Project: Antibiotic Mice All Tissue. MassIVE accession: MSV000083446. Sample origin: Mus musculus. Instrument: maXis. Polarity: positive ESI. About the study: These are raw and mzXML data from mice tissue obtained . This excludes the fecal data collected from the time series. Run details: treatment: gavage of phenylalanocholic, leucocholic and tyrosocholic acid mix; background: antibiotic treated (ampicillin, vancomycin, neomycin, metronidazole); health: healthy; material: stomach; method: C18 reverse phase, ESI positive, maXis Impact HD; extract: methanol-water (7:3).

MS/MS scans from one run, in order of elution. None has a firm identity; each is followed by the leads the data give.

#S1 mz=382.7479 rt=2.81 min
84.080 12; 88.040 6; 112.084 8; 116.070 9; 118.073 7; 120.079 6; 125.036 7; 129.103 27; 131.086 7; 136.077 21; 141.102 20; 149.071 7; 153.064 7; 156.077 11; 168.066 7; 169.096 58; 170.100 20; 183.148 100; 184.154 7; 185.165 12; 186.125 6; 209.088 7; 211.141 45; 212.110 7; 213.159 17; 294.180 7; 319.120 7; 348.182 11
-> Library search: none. No confident formula. Low-mass fragments fit 116.070 C5H10NO2+, 88.040 C3H6NO2+, 84.080 C5H10N+.

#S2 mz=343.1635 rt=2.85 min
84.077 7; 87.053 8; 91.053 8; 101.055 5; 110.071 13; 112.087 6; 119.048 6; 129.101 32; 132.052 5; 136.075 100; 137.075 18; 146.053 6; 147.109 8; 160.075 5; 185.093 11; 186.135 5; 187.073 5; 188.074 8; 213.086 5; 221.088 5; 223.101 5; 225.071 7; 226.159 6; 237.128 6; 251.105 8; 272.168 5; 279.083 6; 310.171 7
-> Tentative composition C19H23N2O4+.
Assigned peaks: 91.053: C7H7+ | 119.048: C8H7O+ | 129.101: C6H13N2O+ | 136.075: C8H10NO+ | 160.075: C10H10NO+ (loss of C9H13NO3) | 185.093: C8H13N2O3+ (loss of C11H10O) | 213.086: C9H13N2O4+ (loss of C10H10) | 226.159: C16H20N+ (loss of C3H3NO4) | 237.128: C17H17O+ (loss of C2H6N2O3)

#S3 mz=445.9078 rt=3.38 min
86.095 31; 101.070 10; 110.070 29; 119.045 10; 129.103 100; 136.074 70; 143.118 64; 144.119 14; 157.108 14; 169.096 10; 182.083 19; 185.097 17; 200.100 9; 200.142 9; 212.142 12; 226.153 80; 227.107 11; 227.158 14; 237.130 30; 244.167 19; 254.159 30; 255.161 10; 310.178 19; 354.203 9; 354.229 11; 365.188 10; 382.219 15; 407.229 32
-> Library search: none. No confident formula. Low-mass fragments fit 101.070 C4H9N2O+, 86.095 C5H12N+.

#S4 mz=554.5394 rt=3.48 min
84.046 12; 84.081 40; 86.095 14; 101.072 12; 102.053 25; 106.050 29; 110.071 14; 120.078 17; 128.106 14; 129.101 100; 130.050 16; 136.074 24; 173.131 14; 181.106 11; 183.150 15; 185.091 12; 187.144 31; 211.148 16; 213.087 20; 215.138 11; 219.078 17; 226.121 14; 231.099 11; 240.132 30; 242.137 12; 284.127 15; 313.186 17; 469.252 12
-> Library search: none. No confident formula. Low-mass fragments fit 101.072 C4H9N2O+, 86.095 C5H12N+, 84.081 C5H10N+, 84.046 C4H6NO+.

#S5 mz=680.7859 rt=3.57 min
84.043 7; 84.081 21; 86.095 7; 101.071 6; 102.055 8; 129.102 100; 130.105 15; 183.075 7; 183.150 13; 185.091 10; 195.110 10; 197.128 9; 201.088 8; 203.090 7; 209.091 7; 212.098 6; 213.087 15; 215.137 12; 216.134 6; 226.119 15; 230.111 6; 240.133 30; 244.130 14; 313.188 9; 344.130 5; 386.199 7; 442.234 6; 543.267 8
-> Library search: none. No confident formula. Low-mass fragments fit 102.055 C4H8NO2+, 101.071 C4H9N2O+, 86.095 C5H12N+, 84.081 C5H10N+.

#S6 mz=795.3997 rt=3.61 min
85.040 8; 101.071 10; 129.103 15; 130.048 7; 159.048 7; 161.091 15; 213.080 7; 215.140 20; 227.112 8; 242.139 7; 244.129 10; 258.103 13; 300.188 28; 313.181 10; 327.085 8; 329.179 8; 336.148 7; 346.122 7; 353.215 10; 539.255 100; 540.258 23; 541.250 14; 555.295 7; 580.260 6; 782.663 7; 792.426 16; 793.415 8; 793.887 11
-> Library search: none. No confident formula. Low-mass fragments fit 101.071 C4H9N2O+, 85.040 C3H5N2O+.

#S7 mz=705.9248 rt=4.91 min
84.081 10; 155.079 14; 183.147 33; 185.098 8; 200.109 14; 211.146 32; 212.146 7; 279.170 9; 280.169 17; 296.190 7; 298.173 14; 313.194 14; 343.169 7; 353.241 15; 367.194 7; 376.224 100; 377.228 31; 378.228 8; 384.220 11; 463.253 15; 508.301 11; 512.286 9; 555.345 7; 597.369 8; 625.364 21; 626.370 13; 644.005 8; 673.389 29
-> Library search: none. No confident formula. Low-mass fragments fit 84.081 C5H10N+.

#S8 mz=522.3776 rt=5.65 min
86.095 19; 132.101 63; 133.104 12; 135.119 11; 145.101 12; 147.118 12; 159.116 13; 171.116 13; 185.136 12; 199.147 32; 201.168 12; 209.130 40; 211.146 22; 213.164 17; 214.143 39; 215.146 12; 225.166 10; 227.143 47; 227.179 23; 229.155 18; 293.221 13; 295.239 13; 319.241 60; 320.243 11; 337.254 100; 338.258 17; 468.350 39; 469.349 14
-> Ion formula C30H52NO6+; adduct and structure open. Likely class: Steroids and steroid derivatives.
Assigned peaks: 86.095: C5H12N+ | 132.101: C6H14NO2+ | 145.101: C11H13+ | 147.118: C11H15+ | 159.116: C12H15+ | 171.116: C13H15+ | 199.147: C15H19+ | 209.130: C16H17+ | 211.146: C16H19+ | 213.164: C16H21+ | 214.143: C11H20NO3+ | 225.166: C17H21+ | 227.143: C16H19O+ | 227.179: C17H23+ | 468.350: C30H46NO3+ (loss of 3 H2O) | 469.349: C27H49O6+ (loss of C3H3N)

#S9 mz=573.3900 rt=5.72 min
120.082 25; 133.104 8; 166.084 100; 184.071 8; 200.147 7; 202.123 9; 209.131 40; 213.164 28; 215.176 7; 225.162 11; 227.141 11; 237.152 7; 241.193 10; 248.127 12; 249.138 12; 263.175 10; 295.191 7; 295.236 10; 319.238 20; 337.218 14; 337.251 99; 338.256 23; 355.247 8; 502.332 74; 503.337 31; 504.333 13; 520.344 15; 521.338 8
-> Tentatively Phe-CA, CC(CCC(=O)NC(Cc1ccccc1)C(=O)O)C1CCC2C3C(O)CC4CC(O)CCC4(C)C3CC(O)C12C (C33H49NO6, [M+NH4]+). Likely class: Steroids and steroid derivatives.
Chance of each structure for C33H49NO6 [M+NH4]+: Phe-CA, CC(CCC(=O)NC(Cc1ccccc1)C(=O)O)C1CCC2C3C(O)CC4CC(O)CCC4(C)C3CC(O)C12C (0.54) | other (0.46)
Assigned peaks: 120.082: C8H10N+ | 202.123: C13H16NO+ | 209.131: C16H17+ | 213.164: C16H21+ | 215.176: C11H23N2O2+ | 248.127: C14H18NO3+ | 249.138: C17H17N2+ | 263.175: C15H23N2O2+ | 295.191: C17H27O4+ | 295.236: C17H31N2O2+ | 337.218: C23H29O2+ | 355.247: C20H35O5+ | 502.332: C33H44NO3+ (loss of H9NO3) | 504.333: C29H46NO6+ (loss of C4H7N) | 520.344: C33H46NO4+ (loss of 2 H2O + NH3) | 521.338: C32H45N2O4+ (loss of CH8O2)

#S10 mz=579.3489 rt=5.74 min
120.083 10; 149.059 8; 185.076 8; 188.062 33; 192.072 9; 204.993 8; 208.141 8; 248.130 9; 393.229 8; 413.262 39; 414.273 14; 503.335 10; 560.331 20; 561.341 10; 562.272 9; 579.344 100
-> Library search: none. No confident formula. Losses from the precursor: H2O to 561.341.

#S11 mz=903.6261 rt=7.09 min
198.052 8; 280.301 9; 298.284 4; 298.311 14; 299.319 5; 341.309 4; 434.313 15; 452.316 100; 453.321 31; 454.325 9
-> Tentative composition C44H93N2O12P2+. This ion alone may not settle the call.
Assigned peaks: 280.301: C19H38N+ | 298.311: C19H40NO+

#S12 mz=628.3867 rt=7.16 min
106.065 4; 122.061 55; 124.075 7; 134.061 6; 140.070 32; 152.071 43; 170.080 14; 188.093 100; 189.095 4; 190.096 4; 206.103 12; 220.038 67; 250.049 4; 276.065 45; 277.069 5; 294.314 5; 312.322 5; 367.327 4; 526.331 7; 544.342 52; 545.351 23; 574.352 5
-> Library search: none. Tentative formulas, best first: C36H54NO8+ (score 0.19, explains 98%).

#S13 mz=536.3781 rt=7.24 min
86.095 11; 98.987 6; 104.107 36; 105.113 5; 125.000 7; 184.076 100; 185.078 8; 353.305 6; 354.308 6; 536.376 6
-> Tentatively the lipid LPC 19:1 (C27H54NO7P, [M+H]+).
Assigned peaks: 86.095: C5H12N+ | 104.107: C5H14NO+ | 125.000: C2H6O4P+ | 184.076: C12H10NO+ | 353.305: C22H41O3+ (loss of C5H14NO4P) | 536.376: C27H55NO7P+ (precursor)

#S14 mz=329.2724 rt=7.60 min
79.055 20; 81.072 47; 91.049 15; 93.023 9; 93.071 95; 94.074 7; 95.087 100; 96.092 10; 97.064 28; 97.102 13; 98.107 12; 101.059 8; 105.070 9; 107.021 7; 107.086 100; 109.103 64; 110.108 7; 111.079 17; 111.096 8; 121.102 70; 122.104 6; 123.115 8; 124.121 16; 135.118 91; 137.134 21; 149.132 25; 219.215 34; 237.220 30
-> Likely the lipid MG 16:1 (C19H36O4, [M+H]+).
Assigned peaks: 79.055: C6H7+ | 93.071: C7H9+ | 95.087: C7H11+ | 97.064: C6H9O+ | 97.102: C7H13+ | 101.059: C5H9O2+ | 105.070: C8H9+ | 107.086: C8H11+ | 111.079: C7H11O+ | 121.102: C9H13+ | 123.115: C9H15+ | 135.118: C10H15+ (loss of C9H22O4) | 137.134: C10H17+ (loss of C9H20O4) | 149.132: C11H17+ (loss of C8H20O4) | 237.220: C16H29O+ (loss of C3H8O3)

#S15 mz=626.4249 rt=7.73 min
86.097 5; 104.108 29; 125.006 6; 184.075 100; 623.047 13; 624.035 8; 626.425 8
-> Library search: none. No confident formula. Low-mass fragments fit 104.108 C5H14NO+, 86.097 C5H12N+.
